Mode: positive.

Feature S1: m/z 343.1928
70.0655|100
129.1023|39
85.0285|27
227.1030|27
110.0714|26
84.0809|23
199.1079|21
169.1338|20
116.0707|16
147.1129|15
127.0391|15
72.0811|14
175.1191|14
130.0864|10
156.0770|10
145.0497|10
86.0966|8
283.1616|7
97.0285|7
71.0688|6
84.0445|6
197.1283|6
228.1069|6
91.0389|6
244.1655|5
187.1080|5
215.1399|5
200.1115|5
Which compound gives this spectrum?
Fragments with one fitting formula: 129.1023 C6H13N2O+, 85.0285 C4H5O2+, 70.0655 C4H8N+. Eluted at 0.3 min.

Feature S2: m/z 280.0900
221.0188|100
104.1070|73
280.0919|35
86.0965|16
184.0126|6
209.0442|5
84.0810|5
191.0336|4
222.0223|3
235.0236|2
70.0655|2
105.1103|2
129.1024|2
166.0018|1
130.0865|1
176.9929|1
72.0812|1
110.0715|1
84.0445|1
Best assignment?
Tentative composition C10H15N3NaO5+. This ion alone may not settle the call. Eluted at 0.3 min.

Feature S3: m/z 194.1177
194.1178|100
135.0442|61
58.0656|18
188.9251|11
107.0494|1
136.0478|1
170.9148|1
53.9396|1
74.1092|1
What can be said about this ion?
Fragment formulas: 135.0442 C8H7O2+, 58.0656 C3H8N+. [M]+ of C11H16NO2; best candidate, uncertain: (4-carboxyphenyl)methyl-trimethylazanium, C[N+](C)(C)Cc1ccc(C(=O)O)cc1. Confidence 0.57. Eluted at 0.1 min.
Ranked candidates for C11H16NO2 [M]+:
  (4-carboxyphenyl)methyl-trimethylazanium, C[N+](C)(C)Cc1ccc(C(=O)O)cc1, p=57%
  (3-carboxyphenyl)methyl-trimethylazanium, C[N+](C)(C)Cc1cccc(C(=O)O)c1, p=6%
  not listed, p=37%

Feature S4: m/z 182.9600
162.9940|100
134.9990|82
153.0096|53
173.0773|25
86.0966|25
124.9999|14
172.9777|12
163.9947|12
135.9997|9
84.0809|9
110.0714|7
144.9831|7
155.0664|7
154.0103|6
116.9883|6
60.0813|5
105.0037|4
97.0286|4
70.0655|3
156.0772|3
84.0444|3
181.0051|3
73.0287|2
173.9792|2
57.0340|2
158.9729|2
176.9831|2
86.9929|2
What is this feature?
Unassigned. Eluted at 0.2 min.

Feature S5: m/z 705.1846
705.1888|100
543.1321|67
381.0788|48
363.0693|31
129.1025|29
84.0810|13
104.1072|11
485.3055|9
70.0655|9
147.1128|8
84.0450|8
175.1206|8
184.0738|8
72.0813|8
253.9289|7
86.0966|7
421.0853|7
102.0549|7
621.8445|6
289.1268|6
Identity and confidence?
Mass differences fit C6H10O5 to 543.1321, C12H20O10 to 381.0788. Fragments with one fitting formula: 129.1025 C6H13N2O+, 104.1072 C5H14NO+, 84.0810 C5H10N+. Eluted at 0.3 min.

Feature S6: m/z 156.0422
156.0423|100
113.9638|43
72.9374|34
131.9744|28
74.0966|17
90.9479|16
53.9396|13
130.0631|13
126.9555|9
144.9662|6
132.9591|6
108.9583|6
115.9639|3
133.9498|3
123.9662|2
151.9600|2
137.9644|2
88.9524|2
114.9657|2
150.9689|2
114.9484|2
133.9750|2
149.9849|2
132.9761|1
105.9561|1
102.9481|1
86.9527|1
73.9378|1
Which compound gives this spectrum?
Reads as inorganic or metal-containing ion. A better scan would help confirm this. Confidence 0.78. Eluted at 0.1 min.

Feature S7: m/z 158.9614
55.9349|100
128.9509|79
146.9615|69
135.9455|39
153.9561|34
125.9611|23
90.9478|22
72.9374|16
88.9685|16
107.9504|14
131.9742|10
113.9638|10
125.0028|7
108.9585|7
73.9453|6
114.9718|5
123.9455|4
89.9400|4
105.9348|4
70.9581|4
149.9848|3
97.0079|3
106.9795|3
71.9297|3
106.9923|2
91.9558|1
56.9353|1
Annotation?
Reads as inorganic or metal-containing ion. Confidence 0.80. Eluted at 0.0 min.

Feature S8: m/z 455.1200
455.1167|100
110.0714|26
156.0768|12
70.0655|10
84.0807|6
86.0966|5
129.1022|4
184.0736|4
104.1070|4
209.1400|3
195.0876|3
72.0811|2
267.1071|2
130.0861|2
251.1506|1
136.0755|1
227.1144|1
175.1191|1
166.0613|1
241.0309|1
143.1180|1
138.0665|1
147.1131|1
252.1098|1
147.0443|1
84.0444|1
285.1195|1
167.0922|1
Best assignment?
Formula candidates: C21H19N4O8+ (94% of fragment height). Fragments with one fitting formula: 156.0768 C6H10N3O2+, 110.0714 C5H8N3+, 70.0655 C4H8N+. Eluted at 0.3 min.

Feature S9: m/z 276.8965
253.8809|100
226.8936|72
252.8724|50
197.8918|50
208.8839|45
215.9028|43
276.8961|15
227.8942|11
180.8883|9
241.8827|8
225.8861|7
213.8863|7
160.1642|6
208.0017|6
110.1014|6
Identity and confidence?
Reads as inorganic or metal-containing ion. Confidence 0.80. Eluted at 0.0 min.

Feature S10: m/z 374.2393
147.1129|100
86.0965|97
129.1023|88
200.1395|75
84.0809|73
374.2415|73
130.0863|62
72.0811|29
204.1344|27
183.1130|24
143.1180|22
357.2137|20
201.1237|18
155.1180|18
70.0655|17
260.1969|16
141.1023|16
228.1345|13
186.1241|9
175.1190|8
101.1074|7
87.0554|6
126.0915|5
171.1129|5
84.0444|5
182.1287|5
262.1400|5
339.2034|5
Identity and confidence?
Fragments: 200.1395 C9H18N3O2+, 147.1129 C6H15N2O2+, 130.0863 C6H12NO2+, 129.1023 C6H13N2O+, 86.0965 C5H12N+, 84.0809 C5H10N+. Tentatively asparagylleucyllysine, CC(C)CC(NC(=O)C(N)CC(N)=O)C(=O)NC(CCCCN)C(=O)O or a related isomer (C16H31N5O5, [M+H]+). Confidence 0.52. Eluted at 0.3 min.
Ranked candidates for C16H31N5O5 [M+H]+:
  asparagylleucyllysine, CC(C)CC(NC(=O)C(N)CC(N)=O)C(=O)NC(CCCCN)C(=O)O, p=21%
  asparagylisoleucyllysine, CCC(C)C(NC(=O)C(N)CC(N)=O)C(=O)NC(CCCCN)C(=O)O, p=7%
  not listed, p=72%

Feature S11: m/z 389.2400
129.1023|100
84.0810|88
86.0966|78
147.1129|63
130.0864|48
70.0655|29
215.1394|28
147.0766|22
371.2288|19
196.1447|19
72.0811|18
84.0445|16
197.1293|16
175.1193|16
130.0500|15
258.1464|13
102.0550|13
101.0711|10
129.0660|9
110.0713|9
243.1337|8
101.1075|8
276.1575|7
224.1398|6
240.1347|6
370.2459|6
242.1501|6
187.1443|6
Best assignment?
Tentatively glutamylleucyllysine, CC(C)CC(NC(=O)C(N)CCC(=O)O)C(=O)NC(CCCCN)C(=O)O or a related isomer (C17H32N4O6, [M+H]+). Likely class: Polypeptides. Confidence 0.52. Eluted at 0.3 min.
Ranked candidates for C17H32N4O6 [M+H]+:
  glutamylleucyllysine, CC(C)CC(NC(=O)C(N)CCC(=O)O)C(=O)NC(CCCCN)C(=O)O, p=21%
  leucylglutamyllysine, CC(C)CC(N)C(=O)NC(CCC(=O)O)C(=O)NC(CCCCN)C(=O)O, p=9%
  glutamylisoleucyllysine, CCC(C)C(NC(=O)C(N)CCC(=O)O)C(=O)NC(CCCCN)C(=O)O, p=6%
  IEK, CCC(C)C(N)C(=O)NC(CCC(=O)O)C(=O)NC(CCCCN)C(=O)O, p=4%
  not listed, p=60%

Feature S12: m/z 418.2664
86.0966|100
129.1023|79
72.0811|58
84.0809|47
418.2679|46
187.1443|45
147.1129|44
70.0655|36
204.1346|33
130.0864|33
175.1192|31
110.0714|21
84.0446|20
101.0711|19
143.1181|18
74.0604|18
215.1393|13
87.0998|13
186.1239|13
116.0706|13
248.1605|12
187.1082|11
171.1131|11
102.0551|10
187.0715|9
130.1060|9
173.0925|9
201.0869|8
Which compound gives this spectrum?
Peaks explained: 187.1443 C9H19N2O2+, 147.1129 C6H15N2O2+, 129.1023 C6H13N2O+, 86.0966 C5H12N+, 84.0809 C5H10N+, 72.0811 C4H10N+. Tentative composition C18H36N5O6+. Confidence 0.59. Eluted at 0.3 min.

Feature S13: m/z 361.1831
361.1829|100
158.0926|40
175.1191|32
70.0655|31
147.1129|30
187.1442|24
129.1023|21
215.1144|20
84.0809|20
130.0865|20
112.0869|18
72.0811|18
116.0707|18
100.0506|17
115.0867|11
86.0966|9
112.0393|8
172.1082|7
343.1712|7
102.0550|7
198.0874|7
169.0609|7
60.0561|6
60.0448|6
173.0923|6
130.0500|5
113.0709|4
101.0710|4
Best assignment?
Ion C13H25N6O6+, likely [M+H]+ of C13H24N6O6; structure open. Likely class: Polypeptides. A better scan would help confirm this. Confidence 0.91. Eluted at 0.3 min.

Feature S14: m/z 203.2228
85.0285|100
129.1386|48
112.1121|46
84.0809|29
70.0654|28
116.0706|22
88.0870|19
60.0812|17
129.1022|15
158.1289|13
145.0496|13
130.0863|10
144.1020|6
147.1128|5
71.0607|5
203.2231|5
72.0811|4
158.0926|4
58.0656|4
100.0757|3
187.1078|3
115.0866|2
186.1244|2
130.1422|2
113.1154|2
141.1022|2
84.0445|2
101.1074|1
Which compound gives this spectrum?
Fragments: 129.1386 C7H17N2+, 88.0870 C3H10N3+, 84.0809 C5H10N+, 71.0607 C3H7N2+, 70.0654 C4H8N+, 60.0812 C3H10N+. Spermine, NCCCNCCCCNCCCN; C10H26N4, [M+H]+. No standard was run. Much of the strong signal is not assigned to this ion. Eluted at 0.2 min.

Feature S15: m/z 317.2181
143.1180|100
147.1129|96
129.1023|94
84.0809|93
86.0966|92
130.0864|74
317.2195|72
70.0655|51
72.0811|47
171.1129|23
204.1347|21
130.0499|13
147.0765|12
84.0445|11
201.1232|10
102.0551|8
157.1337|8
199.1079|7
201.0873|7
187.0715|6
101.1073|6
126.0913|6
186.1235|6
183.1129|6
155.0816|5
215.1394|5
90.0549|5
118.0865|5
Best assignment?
Tentatively isoleucylglycyllysine, CCC(C)C(N)C(=O)NCC(=O)NC(CCCCN)C(=O)O or a related isomer (C14H28N4O4, [M+H]+). Likely class: Polypeptides. Confidence 0.51. Eluted at 0.3 min.
Ranked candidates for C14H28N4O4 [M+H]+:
  leucylglycyllysine, CC(C)CC(N)C(=O)NCC(=O)NC(CCCCN)C(=O)O, p=9%
  isoleucylglycyllysine, CCC(C)C(N)C(=O)NCC(=O)NC(CCCCN)C(=O)O, p=7%
  glycylisoleucyllysine, CCC(C)C(NC(=O)CN)C(=O)NC(CCCCN)C(=O)O, p=4%
  not listed, p=80%

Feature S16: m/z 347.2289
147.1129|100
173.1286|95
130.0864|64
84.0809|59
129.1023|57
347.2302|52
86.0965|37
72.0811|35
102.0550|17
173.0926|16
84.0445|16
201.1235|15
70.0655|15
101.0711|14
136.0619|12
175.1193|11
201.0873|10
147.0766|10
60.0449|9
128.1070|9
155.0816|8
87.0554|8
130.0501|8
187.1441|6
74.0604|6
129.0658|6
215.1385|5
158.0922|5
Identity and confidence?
Tentatively serylisoleucyllysine, CCC(C)C(NC(=O)C(N)CO)C(=O)NC(CCCCN)C(=O)O or a related isomer (C15H30N4O5, [M+H]+). Confidence 0.52. Eluted at 0.3 min.
Ranked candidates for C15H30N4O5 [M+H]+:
  isoleucylseryllysine, CCC(C)C(N)C(=O)NC(CO)C(=O)NC(CCCCN)C(=O)O, p=13%
  Leu-Ser-Lys, CC(C)CC(N)C(=O)NC(CO)C(=O)NC(CCCCN)C(=O)O, p=9%
  serylisoleucyllysine, CCC(C)C(NC(=O)C(N)CO)C(=O)NC(CCCCN)C(=O)O, p=6%
  serylleucyllysine, CC(C)CC(NC(=O)C(N)CO)C(=O)NC(CCCCN)C(=O)O, p=5%
  not listed, p=67%

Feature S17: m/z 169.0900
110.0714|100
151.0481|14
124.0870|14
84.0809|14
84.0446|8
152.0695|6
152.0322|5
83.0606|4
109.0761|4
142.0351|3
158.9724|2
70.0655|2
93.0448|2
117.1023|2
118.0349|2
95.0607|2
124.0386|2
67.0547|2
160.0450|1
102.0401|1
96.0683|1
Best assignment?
No confident match or formula. Eluted at 0.2 min.

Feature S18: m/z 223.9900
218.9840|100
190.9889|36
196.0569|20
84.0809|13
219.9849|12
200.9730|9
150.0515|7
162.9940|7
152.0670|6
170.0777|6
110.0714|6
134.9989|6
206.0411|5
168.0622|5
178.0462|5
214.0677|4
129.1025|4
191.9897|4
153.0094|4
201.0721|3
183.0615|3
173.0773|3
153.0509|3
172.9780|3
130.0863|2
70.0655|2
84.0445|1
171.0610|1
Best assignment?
No confident match or formula. Eluted at 0.2 min.

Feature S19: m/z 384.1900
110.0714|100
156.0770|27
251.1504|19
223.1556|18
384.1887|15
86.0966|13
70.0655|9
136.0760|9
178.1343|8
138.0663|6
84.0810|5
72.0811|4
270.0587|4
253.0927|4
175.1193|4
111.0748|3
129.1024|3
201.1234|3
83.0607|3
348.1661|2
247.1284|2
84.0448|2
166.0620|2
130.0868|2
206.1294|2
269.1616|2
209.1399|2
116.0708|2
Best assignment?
Fragment formulas: 251.1504 C12H19N4O2+, 223.1556 C11H19N4O+, 156.0770 C6H10N3O2+, 110.0714 C5H8N3+. Tentatively CC(C)CC(NC(=O)C(Cc1cnc[nH]1)NC(=O)C(N)CC(=O)O)C(=O)O or a related isomer (C16H25N5O6, [M+H]+). Confidence 0.52. Eluted at 0.3 min.

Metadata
Sample origin: Mus musculus
MS platform: Q Exactive
Preparation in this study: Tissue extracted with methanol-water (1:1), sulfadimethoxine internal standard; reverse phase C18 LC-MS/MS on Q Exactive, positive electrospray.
Run details: extract: methanol-water (1:1); material: ileum; method: reverse phase C18, positive ESI, Q Exactive
Title: ABX 3D Mouse Plates 1-16
